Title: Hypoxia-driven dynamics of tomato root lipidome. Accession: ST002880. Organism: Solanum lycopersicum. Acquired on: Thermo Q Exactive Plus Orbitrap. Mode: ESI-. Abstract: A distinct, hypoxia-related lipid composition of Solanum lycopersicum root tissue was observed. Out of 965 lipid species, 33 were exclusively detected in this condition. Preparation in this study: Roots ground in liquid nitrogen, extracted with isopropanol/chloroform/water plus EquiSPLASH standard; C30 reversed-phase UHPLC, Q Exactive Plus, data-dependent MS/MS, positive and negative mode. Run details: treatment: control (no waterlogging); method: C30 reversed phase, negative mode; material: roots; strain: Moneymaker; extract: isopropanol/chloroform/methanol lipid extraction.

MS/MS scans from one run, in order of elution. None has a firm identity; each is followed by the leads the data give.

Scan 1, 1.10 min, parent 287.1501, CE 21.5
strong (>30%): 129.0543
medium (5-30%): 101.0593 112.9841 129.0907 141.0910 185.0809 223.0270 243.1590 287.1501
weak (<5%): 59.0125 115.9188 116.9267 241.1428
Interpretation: Ion formula C14H23O6-; adduct and structure open. Another ion of the same compound would help confirm this. The spectrum may be mixed.

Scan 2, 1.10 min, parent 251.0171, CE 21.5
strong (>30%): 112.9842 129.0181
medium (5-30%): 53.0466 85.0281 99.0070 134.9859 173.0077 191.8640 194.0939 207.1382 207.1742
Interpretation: Ion formula C9H6F3O5-; adduct and structure open. Another ion of the same compound would help confirm this. The spectrum may be mixed.

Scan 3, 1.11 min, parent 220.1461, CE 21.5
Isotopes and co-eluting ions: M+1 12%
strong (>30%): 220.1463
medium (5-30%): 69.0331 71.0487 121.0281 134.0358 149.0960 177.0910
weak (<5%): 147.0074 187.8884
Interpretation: Candidate ion formulas, none certain: C12H18N3O- (score 0.59, explains 88%). The first would be C12H19N3O as [M-H]-. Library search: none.

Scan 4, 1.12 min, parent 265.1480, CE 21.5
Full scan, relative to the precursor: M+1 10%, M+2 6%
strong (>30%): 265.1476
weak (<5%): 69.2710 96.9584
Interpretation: Ion formula C12H25O4S-; adduct and structure open. A better scan would help confirm this.

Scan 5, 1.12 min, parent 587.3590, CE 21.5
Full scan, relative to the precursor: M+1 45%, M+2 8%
strong (>30%): 236.1049 [C13H16O4-•] 293.1757 [C17H25O4-]
medium (5-30%): 221.1539 [C14H21O2-]
Interpretation: Tentative composition C34H51O8-. (p = 0.77)

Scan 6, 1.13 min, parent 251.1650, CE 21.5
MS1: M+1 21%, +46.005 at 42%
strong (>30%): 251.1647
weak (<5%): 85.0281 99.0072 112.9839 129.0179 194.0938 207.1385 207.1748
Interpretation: Ion formula C15H23O3-; adduct and structure open.

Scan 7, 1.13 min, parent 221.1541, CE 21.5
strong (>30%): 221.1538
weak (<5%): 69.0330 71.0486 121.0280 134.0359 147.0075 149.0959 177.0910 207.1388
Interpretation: Tentative composition C14H21O2-. A better scan would help confirm this. The spectrum may be mixed.

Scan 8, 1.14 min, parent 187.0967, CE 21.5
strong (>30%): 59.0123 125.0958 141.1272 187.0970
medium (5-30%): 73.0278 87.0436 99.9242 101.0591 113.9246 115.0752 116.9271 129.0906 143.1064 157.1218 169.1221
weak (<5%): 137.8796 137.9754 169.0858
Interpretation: Tentative composition C9H15O4-. The spectrum may be mixed.

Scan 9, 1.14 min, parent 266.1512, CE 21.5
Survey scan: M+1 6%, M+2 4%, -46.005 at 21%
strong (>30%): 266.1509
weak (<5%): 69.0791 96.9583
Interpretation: Ion formula C12H25O4S-; adduct and structure open. What was isolated is the M+1 isotope of that ion.

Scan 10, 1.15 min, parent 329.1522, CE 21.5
strong (>30%): 293.1758 [C17H25O4- (loss of HCl)]
medium (5-30%): 70.0682 157.1222 221.1542 [C14H21O2-] 236.1050 283.1544 311.2224
weak (<5%): 70.0640 171.1012 201.1120 239.1646 [C14H23O3- (loss of C3H3ClO)]
Interpretation: Likely formula C17H26O4 ([M+Cl]-, ion C17H26ClO4-). (p = 0.75) The spectrum may be mixed.

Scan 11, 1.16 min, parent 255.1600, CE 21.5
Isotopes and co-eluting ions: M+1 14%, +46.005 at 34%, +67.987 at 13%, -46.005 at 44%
strong (>30%): 211.1709 [C13H23O2- (loss of CO2)] 255.1596 [precursor]
medium (5-30%): 101.0593 115.0749 129.0542 157.0860 [C8H13O3- (loss of C6H10O)] 183.1381 [C11H19O2- (loss of C3H4O2)] 193.1595 [C13H21O- (loss of CH2O3)] 211.1335 [C12H19O3- (loss of C2H4O)] 219.8450 237.1484 [C14H21O3- (loss of H2O)]
weak (<5%): 50.0704 59.0123 87.0425 155.0697 207.9811 212.1717
Interpretation: Tentative composition C14H23O4-. (p = 0.85)

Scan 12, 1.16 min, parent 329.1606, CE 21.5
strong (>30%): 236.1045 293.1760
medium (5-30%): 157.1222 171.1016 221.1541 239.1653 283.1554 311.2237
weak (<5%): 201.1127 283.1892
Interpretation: Tentative composition C16H25O7-. A better scan would help confirm this. The spectrum may be mixed.

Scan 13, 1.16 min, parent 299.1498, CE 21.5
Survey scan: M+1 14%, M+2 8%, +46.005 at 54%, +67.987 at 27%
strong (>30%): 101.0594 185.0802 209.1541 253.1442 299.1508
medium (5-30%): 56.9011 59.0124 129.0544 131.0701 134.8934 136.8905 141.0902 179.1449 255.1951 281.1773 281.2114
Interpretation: Ion formula C15H23O6-; adduct and structure open.

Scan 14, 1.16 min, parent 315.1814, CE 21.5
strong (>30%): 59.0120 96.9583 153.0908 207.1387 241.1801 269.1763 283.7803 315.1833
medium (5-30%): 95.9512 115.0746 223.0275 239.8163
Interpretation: Tentative composition C16H27O6-. The spectrum may be mixed.

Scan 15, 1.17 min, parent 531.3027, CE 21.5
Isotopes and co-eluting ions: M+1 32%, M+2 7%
strong (>30%): 265.1476 [C12H25O4S-]
Interpretation: Ion formula C24H51O8S2-; adduct and structure open. Class: Organic sulfuric acids and derivatives. Another ion of the same compound would help confirm this. (p = 0.98)
